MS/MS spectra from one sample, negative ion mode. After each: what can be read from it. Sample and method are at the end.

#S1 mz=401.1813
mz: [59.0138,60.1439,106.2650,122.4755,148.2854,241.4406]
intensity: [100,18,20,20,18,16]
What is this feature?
The ion is C19H29O9-. A better scan would help confirm this. (p = 0.90) The spectrum may be mixed. tR 9.3 min. CE 30.
Assigned peaks: 59.0138 C2H3O2-

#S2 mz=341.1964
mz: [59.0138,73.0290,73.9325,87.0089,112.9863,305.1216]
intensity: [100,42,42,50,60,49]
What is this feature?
Ion formula probably C18H29O6-. (p = 0.79) The spectrum may be mixed. tR 9.3 min. CE 30.
Assigned peaks: 59.0138 C2H3O2-; 73.0290 C3H5O2-; 87.0089 C3H3O3-

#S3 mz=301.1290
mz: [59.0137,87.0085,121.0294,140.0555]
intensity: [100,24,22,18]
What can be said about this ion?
Ion formula probably C14H21O7-. A better scan would help confirm this. (p = 0.85) The spectrum may be mixed. tR 9.3 min. CE 30.
Assigned peaks: 59.0137 C2H3O2-; 87.0085 C3H3O3-; 121.0294 C7H5O2- (C7H16O5 lost)

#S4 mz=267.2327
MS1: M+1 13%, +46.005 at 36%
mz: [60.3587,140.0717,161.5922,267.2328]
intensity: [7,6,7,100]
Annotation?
The ion is C17H31O2-. Possibly formed in the source. tR 9.3 min. CE 30.

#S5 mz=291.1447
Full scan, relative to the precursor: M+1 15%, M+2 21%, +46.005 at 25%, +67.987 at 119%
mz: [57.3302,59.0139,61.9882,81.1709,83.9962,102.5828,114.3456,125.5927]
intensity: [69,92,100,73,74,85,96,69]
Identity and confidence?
The ion is C13H23O7-. Another ion of the same compound would help confirm this. Much of the strong signal is not assigned to this ion. tR 9.3 min. CE 30.

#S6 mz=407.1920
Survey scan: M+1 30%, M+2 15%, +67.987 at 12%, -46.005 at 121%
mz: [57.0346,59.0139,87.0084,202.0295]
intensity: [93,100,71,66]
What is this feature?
Ion formula probably C18H31O10-. (p = 0.53). tR 9.3 min. CE 30.
Assigned peaks: 57.0346 C3H5O-; 59.0139 C2H3O2-; 87.0084 C3H3O3-

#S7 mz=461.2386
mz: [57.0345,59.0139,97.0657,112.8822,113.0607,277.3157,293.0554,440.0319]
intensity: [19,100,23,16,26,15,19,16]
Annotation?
Ion formula probably C22H37O10-. (p = 0.57) The spectrum may be mixed. tR 9.3 min. CE 30.
Assigned peaks: 57.0345 C3H5O-; 59.0139 C2H3O2-; 97.0657 C6H9O-; 113.0607 C6H9O2-

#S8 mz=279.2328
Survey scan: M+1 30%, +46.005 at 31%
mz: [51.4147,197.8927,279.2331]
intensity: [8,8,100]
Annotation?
Ion formula probably C18H31O2-. A better scan would help confirm this. tR 9.3 min. CE 30.

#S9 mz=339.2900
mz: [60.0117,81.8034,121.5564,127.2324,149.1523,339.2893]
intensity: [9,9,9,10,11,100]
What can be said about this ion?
Ion formula probably C21H39O3-. A better scan would help confirm this. The spectrum may be mixed. tR 9.3 min. CE 30.

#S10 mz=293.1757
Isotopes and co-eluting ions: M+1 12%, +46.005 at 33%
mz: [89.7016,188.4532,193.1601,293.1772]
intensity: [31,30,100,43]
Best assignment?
Ion C17H25O4-, likely [M-H]- of C17H26O4; structure open. A better scan would help confirm this. (p = 0.82). tR 9.3 min. CE 30.
Assigned peaks: 193.1601 C13H21O- (C4H4O3 lost); 293.1772 C17H25O4- precursor

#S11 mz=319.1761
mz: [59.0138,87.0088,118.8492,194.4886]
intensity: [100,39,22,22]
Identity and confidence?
Ion formula probably C15H27O7-. (p = 0.85) The spectrum may be mixed. tR 9.3 min. CE 30.
Assigned peaks: 59.0138 C2H3O2-; 87.0088 C3H3O3-

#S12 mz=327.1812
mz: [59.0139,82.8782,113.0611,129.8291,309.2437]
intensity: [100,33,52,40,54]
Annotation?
Ion formula probably C17H27O6-. (p = 0.76) The spectrum may be mixed. tR 9.3 min. CE 30.
Assigned peaks: 59.0139 C2H3O2-; 113.0611 C6H9O2-

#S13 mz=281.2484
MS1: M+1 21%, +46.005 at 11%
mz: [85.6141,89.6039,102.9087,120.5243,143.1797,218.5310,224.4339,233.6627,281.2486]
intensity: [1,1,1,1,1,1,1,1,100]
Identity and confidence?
Ion formula probably C18H33O2-. A better scan would help confirm this. tR 9.3 min. CE 30.

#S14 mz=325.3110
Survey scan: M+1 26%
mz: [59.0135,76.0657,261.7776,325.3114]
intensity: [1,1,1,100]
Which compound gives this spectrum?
Ion formula probably C21H41O2-. A better scan would help confirm this. tR 9.3 min. CE 30.

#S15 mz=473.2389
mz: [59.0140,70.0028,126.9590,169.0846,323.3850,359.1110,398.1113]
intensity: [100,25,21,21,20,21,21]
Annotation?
The ion is C23H37O10-. A better scan would help confirm this. The spectrum may be mixed. tR 9.3 min. CE 30.

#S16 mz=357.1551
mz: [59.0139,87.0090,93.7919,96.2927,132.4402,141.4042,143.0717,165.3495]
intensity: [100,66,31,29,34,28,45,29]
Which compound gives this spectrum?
The ion is C17H25O8-. (p = 0.96) The spectrum may be mixed. tR 9.3 min. CE 30.
Assigned peaks: 59.0139 C2H3O2-; 87.0090 C3H3O3-; 143.0717 C7H11O3-

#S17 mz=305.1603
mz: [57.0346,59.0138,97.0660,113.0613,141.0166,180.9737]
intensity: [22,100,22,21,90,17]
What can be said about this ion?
Ion formula probably C14H25O7-. A better scan would help confirm this. (p = 0.77) The spectrum may be mixed. tR 9.3 min. CE 30.
Assigned peaks: 57.0346 C3H5O-; 59.0138 C2H3O2-; 97.0660 C6H9O-; 113.0613 C6H9O2- (C8H16O5 lost)

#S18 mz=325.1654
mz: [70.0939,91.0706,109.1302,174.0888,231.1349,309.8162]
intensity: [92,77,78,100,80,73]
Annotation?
Ion formula probably C17H25O6-. Another ion of the same compound would help confirm this. The spectrum may be mixed. tR 9.3 min. CE 30.

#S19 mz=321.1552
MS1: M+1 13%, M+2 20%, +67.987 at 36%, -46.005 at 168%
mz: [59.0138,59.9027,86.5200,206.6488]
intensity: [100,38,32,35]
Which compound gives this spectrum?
The ion is C14H25O8-. A better scan would help confirm this. Much of the strong signal is not assigned to this ion. tR 9.3 min. CE 30.

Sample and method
Sample origin: Caenorhabditis elegans
Instrument: Thermo Orbitrap ID-X Tribrid
Material: whole worms (day 1 adults)
Medium: NGM plates with OP50, 51 mM NaCl
Method: negative mode lipidomics, C18
Time: day 1 adult
Genotype: osm-8(dr170) mutant
Run details: sample source: C.Elegans tissue
Data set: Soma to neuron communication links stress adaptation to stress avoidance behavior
